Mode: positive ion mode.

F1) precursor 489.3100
[70.0654,17] "C4H8N+" | [81.0701,19] "C6H9+"
[84.0810,32] "C5H10N+" | [86.0965,100] "C5H12N+"
[95.0855,18] "C7H11+" | [107.0857,15] "C8H11+"
[109.1012,13] "C8H13+" | [116.0706,50] "C5H10NO2+"
[120.0809,47] "C8H10N+" | [121.1012,16]
[125.0961,13] "C8H13O+" | [130.0862,20] "C6H12NO2+"
[140.0681,25] | [145.1011,14] "C11H13+"
[147.1149,13] | [159.1172,13] "C12H15+"
[229.1546,34] "C11H21N2O3+" | [233.1652,71] "C14H21N2O+"
[234.1697,13] | [261.1598,69] "C15H21N2O2+"
[262.1632,13] | [307.2263,32] "C19H31O3+"
Which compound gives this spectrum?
Likely formula C26H40N4O5 ([M+H]+, ion C26H41N4O5+). A better scan would help confirm this. RT = 3.3 min

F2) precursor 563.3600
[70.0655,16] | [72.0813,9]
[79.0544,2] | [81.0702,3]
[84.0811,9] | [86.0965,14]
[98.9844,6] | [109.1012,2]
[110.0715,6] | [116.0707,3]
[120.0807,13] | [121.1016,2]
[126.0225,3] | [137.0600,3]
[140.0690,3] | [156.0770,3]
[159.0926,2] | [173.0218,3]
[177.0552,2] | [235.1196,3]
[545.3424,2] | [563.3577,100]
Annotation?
Low-mass fragments fit 120.0807 C8H10N+, 116.0707 C5H10NO2+, 109.1012 C8H13+, 86.0965 C5H12N+, 84.0811 C5H10N+, 81.0702 C6H9+, 79.0544 C6H7+, 72.0813 C4H10N+, 70.0655 C4H8N+. Commonly read as 120.0807 (phenylalanine immonium), 86.0965 (leucine or isoleucine immonium), 84.0811 (lysine or pipecolate immonium), though other structures fit. RT = 3.3 min

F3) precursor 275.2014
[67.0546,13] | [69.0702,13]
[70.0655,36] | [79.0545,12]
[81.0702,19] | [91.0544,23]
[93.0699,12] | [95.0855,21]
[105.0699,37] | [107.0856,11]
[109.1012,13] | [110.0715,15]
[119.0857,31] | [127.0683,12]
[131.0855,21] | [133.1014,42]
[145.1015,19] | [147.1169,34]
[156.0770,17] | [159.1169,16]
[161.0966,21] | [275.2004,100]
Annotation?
Low-mass fragments fit 159.1169 C12H15+, 147.1169 C11H15+, 145.1015 C11H13+, 133.1014 C10H13+, 131.0855 C10H11+, 119.0857 C9H11+, 109.1012 C8H13+, 107.0856 C8H11+, 105.0699 C8H9+, 95.0855 C7H11+, 93.0699 C7H9+, 91.0544 C7H7+, 81.0702 C6H9+, 79.0545 C6H7+, 70.0655 C4H8N+, 69.0702 C5H9+, 67.0546 C5H7+. Commonly read as 91.0544 (benzyl or tropylium), 70.0655 (proline immonium), though other structures fit. RT = 3.3 min

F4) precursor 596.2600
[70.0654,15] "C4H8N+" | [84.0809,11] "C5H10N+"
[86.0966,13] "C5H12N+" | [110.0713,37]
[115.0216,11] "C5H7OS+" | [122.0712,100]
[123.0798,32] "C8H11O+" | [124.0872,35]
[126.0219,93] "C2H8NO3S+" | [149.0822,25] "C6H13O4+"
[167.0930,19] | [208.0636,17] "C7H14NO4S+"
[209.1329,18] "C16H17+" | [227.1431,18] "C16H19O+"
[283.1218,13] "C11H23O6S+" | [319.2412,18] "C24H31+"
[337.2528,46] "C24H33O+" | [338.2559,16]
[462.2672,67] | [463.2707,25]
[480.2777,30] | [481.2799,10]
Annotation?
Composition C26H46NO10S2+; not identified further. Likely class: Steroids and steroid derivatives. RT = 3.3 min

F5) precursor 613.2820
[84.0809,5] "C5H10N+" | [86.0965,9] "C5H12N+"
[125.0959,4] "C8H13O+" | [126.0220,38] "C2H8NO3S+"
[159.1169,7] "C12H15+" | [199.1479,6] "C15H19+"
[208.0639,12] "C7H14NO4S+" | [209.1325,13]
[211.1482,5] "C16H19+" | [213.1641,10] "C16H21+"
[227.1434,14] "C16H19O+" | [227.1792,6] "C17H23+"
[319.2419,19] | [320.2447,5]
[337.2523,45] | [338.2560,13]
[462.2674,100] | [463.2704,31]
[480.2776,32] | [481.2803,10]
[498.2867,19] | [516.2988,6] "C26H46NO7S+ loss of H3NO3S"
Annotation?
[M+NH4]+ of C26H45NO10S2; a weak lead is 3-Sulfocholyltaurine, CC(CCC(=O)NCCS(=O)(=O)O)C1CCC2C3C(O)CC4CC(OS(=O)(=O)O)CCC4(C)C3CC(O)C12C or something close to it. Likely class: Steroids and steroid derivatives. RT = 3.4 min.
Ranked candidates for C26H45NO10S2 [M+NH4]+: 3-Sulfocholyltaurine, CC(CCC(=O)NCCS(=O)(=O)O)C1CCC2C3C(O)CC4CC(OS(=O)(=O)O)CCC4(C)C3CC(O)C12C 0.28; CC(CCC(=O)NCCS(=O)(=O)O)C1CCC2C3C(OS(=O)(=O)O)CC4CC(O)CCC4(C)C3CC(O)C12C 0.14; CC(CCC(=O)NCCS(=O)(=O)O)C1CCC2C3C(O)CC4CC(O)CCC4(C)C3CC(OS(=O)(=O)O)C12C (in silico) 0.03; not listed 0.55

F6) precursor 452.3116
[69.0702,3] "C5H9+" | [81.0700,5] "C6H9+"
[83.0604,3] "C4H7N2+" | [84.0808,5] "C5H10N+"
[93.0701,2] "C7H9+" | [95.0604,6] "C5H7N2+"
[95.0855,4] "C7H11+" | [97.1013,3] "C7H13+"
[107.0855,3] "C8H11+" | [109.1013,3] "C8H13+"
[110.0713,49] "C5H8N3+" | [111.0745,3]
[112.0869,4] "C5H10N3+" | [121.1012,3]
[140.0818,3] "C6H10N3O+" | [156.0769,30] "C6H10N3O2+"
[220.1693,2] "C14H22NO+" | [283.2009,4] "C15H27N2O3+"
[406.3064,16] "C23H40N3O3+ loss of CH2O2" | [407.3107,4]
[435.2858,3] "C24H39N2O5+ loss of NH3" | [452.3119,100] "precursor"
Annotation?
Likely formula C24H41N3O5 ([M+H]+, ion C24H42N3O5+). Likely class: Carboxylic acids and derivatives. RT = 3.4 min.
Ranked candidates for C24H41N3O5 [M+H]+: O=C(O)CCCCCCCCCCCCCCCCC(=O)NC(Cc1cnc[nH]1)C(=O)O (in silico) 0.12; O=C(CCCCCCCC1OC1CCCCCCCCO)NC(Cc1cnc[nH]1)C(=O)O (in silico) 0.04; not listed 0.84

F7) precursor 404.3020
[67.0546,59] "C5H7+" | [69.0702,65] "C5H9+"
[70.0654,47] | [81.0700,80] "C6H9+"
[83.0857,59] "C6H11+" | [84.0809,59]
[85.0284,50] "C4H5O2+" | [91.0543,48] "C7H7+"
[93.0698,54] "C7H9+" | [95.0855,100] "C7H11+"
[99.0805,53] "C6H11O+" | [107.0853,84] "C8H11+"
[109.1011,81] "C8H13+" | [118.0500,55]
[119.0856,48] "C9H11+" | [121.1011,67]
[125.0961,52] "C8H13O+" | [131.0854,49] "C10H11+"
[133.1009,71] "C10H13+" | [147.1163,53] "C11H15+"
[351.2323,45] | [369.2408,55]
Best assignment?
Ion formula probably C21H42NO6+. RT = 3.5 min

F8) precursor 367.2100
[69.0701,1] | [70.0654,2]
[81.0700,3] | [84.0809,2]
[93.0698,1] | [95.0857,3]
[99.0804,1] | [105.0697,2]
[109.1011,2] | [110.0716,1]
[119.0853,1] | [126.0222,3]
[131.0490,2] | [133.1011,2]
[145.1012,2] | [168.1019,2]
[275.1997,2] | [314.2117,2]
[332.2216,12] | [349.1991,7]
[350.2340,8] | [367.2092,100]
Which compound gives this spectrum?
Neutral losses: H2O to 349.1991. Low-mass fragments fit 145.1012 C11H13+, 133.1011 C10H13+, 119.0853 C9H11+, 109.1011 C8H13+, 105.0697 C8H9+, 95.0857 C7H11+, 93.0698 C7H9+, 84.0809 C5H10N+, 81.0700 C6H9+, 70.0654 C4H8N+, 69.0701 C5H9+. Commonly read as 84.0809 (lysine or pipecolate immonium), 70.0654 (proline immonium), though other structures fit. RT = 3.5 min

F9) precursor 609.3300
[70.0655,3] | [86.0966,3]
[122.0714,3] | [124.0757,10] "C7H10NO+"
[180.1019,100] "C10H14NO2+" | [181.1054,16]
[182.0814,3] | [197.0807,6]
[303.1696,41] "C17H23N2O3+" | [304.1727,13]
Which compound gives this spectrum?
Ion formula probably C33H45N4O7+. Likely class: Tetrapyrroles and derivatives. RT = 3.5 min

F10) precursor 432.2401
[67.0546,16] "C5H7+" | [71.0859,22] "C5H11+"
[81.0701,28] "C6H9+" | [95.0855,19] "C7H11+"
[99.0805,25] "C6H11O+" | [109.1012,30] "C8H13+"
[139.1117,38] "C9H15O+" | [146.0270,57] "C5H8NO2S+"
[151.1117,23] "C10H15O+" | [158.0272,17] "C6H8NO2S+"
[216.1055,19] "C10H18NO2S+" | [228.1055,19] "C11H18NO2S+"
[242.1210,60] "C12H20NO2S+" | [260.1311,19] "C12H22NO3S+"
[276.1259,28] "C12H22NO4S+" | [293.2104,100] "C18H29O3+"
[294.2140,21] | [300.1257,56] "C14H22NO4S+"
[396.2194,18] "C21H34NO4S+ loss of 2 H2O" | [414.2314,65] "C21H36NO5S+ loss of H2O"
[415.2347,19] | [432.2343,30]
Best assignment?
Likely formula C21H37NO6S ([M+H]+, ion C21H38NO6S+). RT = 3.6 min

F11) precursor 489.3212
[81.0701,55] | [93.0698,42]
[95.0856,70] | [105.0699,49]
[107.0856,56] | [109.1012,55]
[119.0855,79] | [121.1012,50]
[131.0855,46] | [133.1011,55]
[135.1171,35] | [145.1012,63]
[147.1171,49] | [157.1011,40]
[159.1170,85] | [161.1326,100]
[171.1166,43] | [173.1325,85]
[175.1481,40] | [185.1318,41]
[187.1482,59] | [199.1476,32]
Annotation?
Low-mass fragments fit 173.1325 C13H17+, 161.1326 C12H17+, 159.1170 C12H15+, 157.1011 C12H13+, 147.1171 C11H15+, 145.1012 C11H13+, 135.1171 C10H15+, 133.1011 C10H13+, 131.0855 C10H11+, 119.0855 C9H11+, 109.1012 C8H13+, 107.0856 C8H11+, 105.0699 C8H9+, 95.0856 C7H11+, 93.0698 C7H9+, 81.0701 C6H9+. RT = 3.6 min

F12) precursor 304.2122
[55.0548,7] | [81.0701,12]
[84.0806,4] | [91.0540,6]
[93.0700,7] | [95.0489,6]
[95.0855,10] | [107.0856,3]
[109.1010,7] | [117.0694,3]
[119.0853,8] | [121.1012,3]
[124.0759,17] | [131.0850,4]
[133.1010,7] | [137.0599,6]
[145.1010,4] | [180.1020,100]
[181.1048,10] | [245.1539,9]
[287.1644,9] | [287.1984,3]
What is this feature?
Low-mass fragments fit 109.1010 C8H13+, 95.0855 C7H11+, 93.0700 C7H9+, 91.0540 C7H7+, 81.0701 C6H9+, 55.0548 C4H7+. RT = 3.6 min

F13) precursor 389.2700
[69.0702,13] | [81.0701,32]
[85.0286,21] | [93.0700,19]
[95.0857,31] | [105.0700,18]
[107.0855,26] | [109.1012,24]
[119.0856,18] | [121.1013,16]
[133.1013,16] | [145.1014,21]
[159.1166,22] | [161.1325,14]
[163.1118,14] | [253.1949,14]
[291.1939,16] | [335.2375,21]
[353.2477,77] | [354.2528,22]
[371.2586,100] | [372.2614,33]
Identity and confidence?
Neutral losses: H2O to 371.2586, 2 H2O to 353.2477, 3 H2O to 335.2375. Low-mass fragments fit 161.1325 C12H17+, 159.1166 C12H15+, 145.1014 C11H13+, 133.1013 C10H13+, 119.0856 C9H11+, 109.1012 C8H13+, 107.0855 C8H11+, 105.0700 C8H9+, 95.0857 C7H11+, 93.0700 C7H9+, 85.0286 C4H5O2+, 81.0701 C6H9+, 69.0702 C5H9+. RT = 3.6 min

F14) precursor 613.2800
[70.0655,8] "C4H8N+" | [72.0810,7] "C4H10N+"
[84.0810,8] "C5H10N+" | [86.0966,18] "C5H12N+"
[95.0853,7] "C7H11+" | [126.0218,35] "C2H8NO3S+"
[145.1014,7] "C11H13+" | [159.1169,11] "C12H15+"
[180.1021,46] "C10H14NO2+" | [181.1054,19]
[185.1324,8] "C14H17+" | [208.0640,18] "C7H14NO4S+"
[209.1323,13] | [227.1438,16] "C16H19O+"
[319.2423,18] | [337.2522,46]
[338.2557,9] | [462.2670,100]
[463.2697,31] | [480.2784,37]
[481.2807,13] | [498.2863,20]
Which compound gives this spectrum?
[M+NH4]+ of C26H45NO10S2; a weak lead is 3-Sulfocholyltaurine, CC(CCC(=O)NCCS(=O)(=O)O)C1CCC2C3C(O)CC4CC(OS(=O)(=O)O)CCC4(C)C3CC(O)C12C or something close to it. Likely class: Steroids and steroid derivatives. RT = 3.6 min.
Ranked candidates for C26H45NO10S2 [M+NH4]+: 3-Sulfocholyltaurine, CC(CCC(=O)NCCS(=O)(=O)O)C1CCC2C3C(O)CC4CC(OS(=O)(=O)O)CCC4(C)C3CC(O)C12C 0.28; CC(CCC(=O)NCCS(=O)(=O)O)C1CCC2C3C(OS(=O)(=O)O)CC4CC(O)CCC4(C)C3CC(O)C12C 0.14; CC(CCC(=O)NCCS(=O)(=O)O)C1CCC2C3C(O)CC4CC(O)CCC4(C)C3CC(OS(=O)(=O)O)C12C (in silico) 0.03; not listed 0.55

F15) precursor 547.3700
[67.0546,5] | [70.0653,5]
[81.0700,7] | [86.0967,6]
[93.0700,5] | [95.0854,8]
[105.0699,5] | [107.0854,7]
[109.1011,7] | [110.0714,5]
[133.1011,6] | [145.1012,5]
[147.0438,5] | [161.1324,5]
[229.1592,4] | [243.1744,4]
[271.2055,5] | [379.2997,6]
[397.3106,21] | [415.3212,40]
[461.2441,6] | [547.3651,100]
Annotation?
Low-mass fragments fit 161.1324 C12H17+, 145.1012 C11H13+, 133.1011 C10H13+, 109.1011 C8H13+, 107.0854 C8H11+, 105.0699 C8H9+, 95.0854 C7H11+, 93.0700 C7H9+, 86.0967 C5H12N+, 81.0700 C6H9+, 70.0653 C4H8N+, 67.0546 C5H7+. RT = 3.6 min

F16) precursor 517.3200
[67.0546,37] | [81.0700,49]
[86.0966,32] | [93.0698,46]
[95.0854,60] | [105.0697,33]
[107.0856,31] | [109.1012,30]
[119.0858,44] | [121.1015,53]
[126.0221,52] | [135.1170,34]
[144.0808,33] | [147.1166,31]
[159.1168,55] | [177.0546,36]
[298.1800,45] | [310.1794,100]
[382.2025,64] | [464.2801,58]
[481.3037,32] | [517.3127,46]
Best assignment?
Low-mass fragments fit 159.1168 C12H15+, 147.1166 C11H15+, 144.0808 C10H10N+, 135.1170 C10H15+, 119.0858 C9H11+, 109.1012 C8H13+, 107.0856 C8H11+, 105.0697 C8H9+, 95.0854 C7H11+, 93.0698 C7H9+, 86.0966 C5H12N+, 81.0700 C6H9+, 67.0546 C5H7+. Commonly read as 86.0966 (leucine or isoleucine immonium), though other structures fit. RT = 3.7 min

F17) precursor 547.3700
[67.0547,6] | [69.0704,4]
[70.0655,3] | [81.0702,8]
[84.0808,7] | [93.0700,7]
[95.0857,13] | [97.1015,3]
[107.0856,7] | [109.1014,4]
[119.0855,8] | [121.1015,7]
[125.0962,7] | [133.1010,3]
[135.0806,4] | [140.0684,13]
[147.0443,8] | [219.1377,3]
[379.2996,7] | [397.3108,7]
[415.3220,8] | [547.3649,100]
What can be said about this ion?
Low-mass fragments fit 133.1010 C10H13+, 119.0855 C9H11+, 109.1014 C8H13+, 107.0856 C8H11+, 97.1015 C7H13+, 95.0857 C7H11+, 93.0700 C7H9+, 84.0808 C5H10N+, 81.0702 C6H9+, 70.0655 C4H8N+, 69.0704 C5H9+, 67.0547 C5H7+. Commonly read as 84.0808 (lysine or pipecolate immonium), 70.0655 (proline immonium), though other structures fit. RT = 3.8 min

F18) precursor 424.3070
[81.0700,22] "C6H9+" | [93.0699,16] "C7H9+"
[95.0856,28] "C7H11+" | [107.0855,20] "C8H11+"
[109.1013,14] "C8H13+" | [119.0857,16] "C9H11+"
[121.1013,17] | [133.1011,15] "C10H13+"
[145.1012,14] "C11H13+" | [147.1170,16] "C11H15+"
[159.1168,16] "C12H15+" | [245.1539,15]
[253.1597,13] | [271.1696,23]
[317.2266,14] | [335.2367,52] "C24H31O+ loss of H11NO4"
[336.2401,16] | [353.2479,100] "C24H33O2+ loss of H9NO3"
[354.2514,35] | [371.2588,53] "C24H35O3+ loss of 2 H2O + NH3"
[372.2621,16] | [389.2696,21] "C24H37O4+ loss of H2O + NH3"
Best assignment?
Likely formula C24H38O5 ([M+NH4]+, ion C24H42NO5+). Likely class: Steroids and steroid derivatives. A better scan would help confirm this. RT = 4.0 min.
Ranked candidates for C24H38O5 [M+NH4]+: 7-Ketodeoxycholic acid, CC(CCC(=O)O)C1CCC2C3C(=O)CC4CC(O)CCC4(C)C3CC(O)C12C 0.46; CC(CCC(=O)O)C1CCC2C3CCC4CC(O)CCC4(C)C3CC(=O)OC12C 0.03; CC(CCC(=O)O)C1CCC2C3CCC4CC(O)CC(=O)C4(C)C3CC(O)C12C 0.03; CC(CCC(=O)O)C1CCC2C3C(=O)CC4CC(O)CCC4(C)C3C(O)CC12C 0.03; not listed 0.45

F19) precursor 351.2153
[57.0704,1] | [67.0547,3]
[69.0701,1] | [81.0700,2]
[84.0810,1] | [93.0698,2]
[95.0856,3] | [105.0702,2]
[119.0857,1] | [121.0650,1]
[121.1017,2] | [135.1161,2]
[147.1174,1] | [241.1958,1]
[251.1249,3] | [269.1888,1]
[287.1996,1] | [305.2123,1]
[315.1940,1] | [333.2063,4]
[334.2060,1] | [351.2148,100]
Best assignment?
Neutral losses: H2O to 333.2063, 2 H2O to 315.1940, CH2O2 + H2O to 287.1996. Low-mass fragments fit 147.1174 C11H15+, 119.0857 C9H11+, 105.0702 C8H9+, 95.0856 C7H11+, 93.0698 C7H9+, 84.0810 C5H10N+, 81.0700 C6H9+, 69.0701 C5H9+, 67.0547 C5H7+, 57.0704 C4H9+. Commonly read as 84.0810 (lysine or pipecolate immonium), though other structures fit. RT = 4.0 min

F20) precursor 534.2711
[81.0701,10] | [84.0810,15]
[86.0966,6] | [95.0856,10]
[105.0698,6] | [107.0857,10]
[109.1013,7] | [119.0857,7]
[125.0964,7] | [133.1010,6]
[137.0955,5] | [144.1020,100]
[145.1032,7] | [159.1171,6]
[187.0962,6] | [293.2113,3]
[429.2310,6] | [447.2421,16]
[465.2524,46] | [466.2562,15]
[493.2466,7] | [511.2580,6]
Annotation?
Low-mass fragments fit 159.1171 C12H15+, 133.1010 C10H13+, 119.0857 C9H11+, 109.1013 C8H13+, 107.0857 C8H11+, 105.0698 C8H9+, 95.0856 C7H11+, 86.0966 C5H12N+, 84.0810 C5H10N+, 81.0701 C6H9+. Commonly read as 84.0810 (lysine or pipecolate immonium), though other structures fit. Ranked ion formulas (unconfirmed): C25H44NO9S+ (score 0.14, explains 97%). RT = 4.1 min

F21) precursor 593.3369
[67.0546,18] "C5H7+" | [81.0698,32] "C6H9+"
[93.0700,14] "C7H9+" | [95.0856,30] "C7H11+"
[105.0699,8] "C8H9+" | [107.0856,8] "C8H11+"
[109.1013,14] "C8H13+" | [121.1012,7]
[122.0714,74] "C6H8N3+" | [126.0220,7]
[133.1012,7] "C10H13+" | [139.0980,35] "C6H11N4+"
[167.0930,25] "C7H11N4O+" | [180.1020,26] "C10H14NO2+"
[210.0702,12] | [251.0962,71]
[252.1004,13] | [269.1050,33]
[301.1069,17] | [303.1693,27] "C17H23N2O3+"
[315.1117,100] "C20H15N2O2+" | [593.3322,30] "precursor"
Identity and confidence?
Likely formula C33H44N4O6 ([M+H]+, ion C33H45N4O6+). A better scan would help confirm this. RT = 4.1 min.
Ranked candidates for C33H44N4O6 [M+H]+: Urobilinogen, CCC1=C(C)C(Cc2[nH]c(Cc3[nH]c(CC4NC(=O)C(C)=C4CC)c(C)c3CCC(=O)O)c(CCC(=O)O)c2C)NC1=O 0.33; CCC1=C(C)C(Cc2[nH]c(Cc3[nH]c(CC4NC(=O)C(CC)=C4C)c(C)c3CCC(=O)O)c(CCC(=O)O)c2C)NC1=O 0.06; not listed 0.61

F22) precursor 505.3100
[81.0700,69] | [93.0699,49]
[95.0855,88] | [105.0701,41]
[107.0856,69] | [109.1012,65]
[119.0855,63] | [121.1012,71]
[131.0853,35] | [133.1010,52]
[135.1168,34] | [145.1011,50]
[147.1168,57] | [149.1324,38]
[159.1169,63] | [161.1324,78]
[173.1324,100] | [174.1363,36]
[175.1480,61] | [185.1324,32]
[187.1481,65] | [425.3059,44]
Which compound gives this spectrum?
Low-mass fragments fit 161.1324 C12H17+, 159.1169 C12H15+, 149.1324 C11H17+, 147.1168 C11H15+, 145.1011 C11H13+, 135.1168 C10H15+, 133.1010 C10H13+, 131.0853 C10H11+, 119.0855 C9H11+, 109.1012 C8H13+, 107.0856 C8H11+, 105.0701 C8H9+, 95.0855 C7H11+, 93.0699 C7H9+, 81.0700 C6H9+. Ranked ion formulas (unconfirmed): C28H45N2O4S+ (score 0.13, explains 100%). RT = 4.2 min

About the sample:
Source: Mus musculus
Mass spectrometer: Q Exactive
Preparation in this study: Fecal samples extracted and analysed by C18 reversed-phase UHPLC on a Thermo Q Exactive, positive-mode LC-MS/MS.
Run details: treatment: sleep disruption; medium: regular chow diet; strain: C57BL/6N; method: C18 RP UHPLC, Q Exactive, positive mode; latitude and longitude as deposited: 42.06 N, 87.67 W; material: feces; time: before sleep disruption
Dataset: ONR MouseStudy
